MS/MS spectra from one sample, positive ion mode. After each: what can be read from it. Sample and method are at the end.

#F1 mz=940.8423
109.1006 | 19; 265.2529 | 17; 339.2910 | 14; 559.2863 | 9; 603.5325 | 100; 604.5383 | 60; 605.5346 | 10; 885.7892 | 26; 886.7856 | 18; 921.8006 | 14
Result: Ion formula probably C61H111O6+. Elutes at 7.4 min.

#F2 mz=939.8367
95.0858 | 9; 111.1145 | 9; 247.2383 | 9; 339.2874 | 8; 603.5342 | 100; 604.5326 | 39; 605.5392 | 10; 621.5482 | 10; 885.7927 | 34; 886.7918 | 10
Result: Ion formula probably C61H111O6+. Elutes at 7.4 min.
Peaks:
95.0858 = C7H11+
111.1145 = C8H15+
247.2383 = C18H31+
339.2874 = C21H39O3+
603.5342 = C39H71O4+
621.5482 = C39H73O5+

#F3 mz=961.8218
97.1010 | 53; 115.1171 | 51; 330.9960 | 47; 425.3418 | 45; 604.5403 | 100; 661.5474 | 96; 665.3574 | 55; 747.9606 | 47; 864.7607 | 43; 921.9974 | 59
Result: Ion formula probably C61H110NaO6+. Another ion of the same compound would help confirm this. Elutes at 7.4 min.

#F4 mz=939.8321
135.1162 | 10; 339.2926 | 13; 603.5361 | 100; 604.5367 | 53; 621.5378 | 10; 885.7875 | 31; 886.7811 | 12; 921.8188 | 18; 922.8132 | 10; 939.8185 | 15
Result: Ion formula probably C61H111O6+. Elutes at 7.8 min.
Peaks:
135.1162 = C10H15+
603.5361 = C39H71O4+
621.5378 = C39H73O5+
885.7875 = C57H105O6+
921.8188 = C61H109O5+

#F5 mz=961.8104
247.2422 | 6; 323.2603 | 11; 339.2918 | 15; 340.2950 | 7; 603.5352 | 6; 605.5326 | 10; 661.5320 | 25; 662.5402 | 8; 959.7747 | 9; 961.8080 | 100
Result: Ion formula probably C61H110NaO6+. Another ion of the same compound would help confirm this. Elutes at 7.8 min.

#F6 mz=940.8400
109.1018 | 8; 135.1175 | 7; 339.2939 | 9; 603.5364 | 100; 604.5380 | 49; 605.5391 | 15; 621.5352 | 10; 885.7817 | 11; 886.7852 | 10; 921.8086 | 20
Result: C60H110NO6+; most likely C60H106O6 as [M+NH4]+. No structure assigned. Likely class: Glycerolipids. Elutes at 7.9 min.
Peaks:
109.1018 = C8H13+
135.1175 = C10H15+
603.5364 = C39H71O4+
621.5352 = C39H73O5+
885.7817 = C57H105O6+
886.7852 = C56H104NO6+

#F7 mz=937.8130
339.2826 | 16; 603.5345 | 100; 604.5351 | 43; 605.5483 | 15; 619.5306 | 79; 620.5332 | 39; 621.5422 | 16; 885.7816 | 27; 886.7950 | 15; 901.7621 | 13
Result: Ion formula probably C61H109O6+. Another ion of the same compound would help confirm this. Elutes at 8.4 min.
Peaks:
603.5345 = C39H71O4+
605.5483 = C39H73O4+
619.5306 = C39H71O5+
621.5422 = C39H73O5+
885.7816 = C57H105O6+

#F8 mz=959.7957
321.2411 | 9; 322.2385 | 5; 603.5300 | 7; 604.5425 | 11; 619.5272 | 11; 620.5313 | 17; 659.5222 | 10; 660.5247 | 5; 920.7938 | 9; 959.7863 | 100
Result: Ion formula probably C61H108NaO6+. Elutes at 8.5 min.

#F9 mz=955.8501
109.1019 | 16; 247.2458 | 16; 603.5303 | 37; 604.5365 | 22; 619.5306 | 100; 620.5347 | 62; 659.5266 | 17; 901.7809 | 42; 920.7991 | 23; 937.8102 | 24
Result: Ion formula probably C61H112NO6+. What was isolated is the M+1 isotope of that ion. Elutes at 8.5 min.

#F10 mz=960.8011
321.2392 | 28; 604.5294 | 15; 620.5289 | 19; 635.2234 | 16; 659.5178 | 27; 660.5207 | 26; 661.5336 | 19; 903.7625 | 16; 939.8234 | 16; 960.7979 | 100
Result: Ion formula probably C62H106NO6+. Elutes at 8.6 min.
Peaks:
321.2392 = C20H33O3+
604.5294 = C38H70NO4+
659.5178 = C41H71O6+
660.5207 = C40H70NO6+
661.5336 = C41H73O6+
960.7979 = precursor

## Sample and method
Organism or sample type: Homo sapiens
Acquired on: maXis
Study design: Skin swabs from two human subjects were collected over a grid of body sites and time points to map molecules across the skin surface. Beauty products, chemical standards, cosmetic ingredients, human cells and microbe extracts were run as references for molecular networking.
Material: skin swab
Study: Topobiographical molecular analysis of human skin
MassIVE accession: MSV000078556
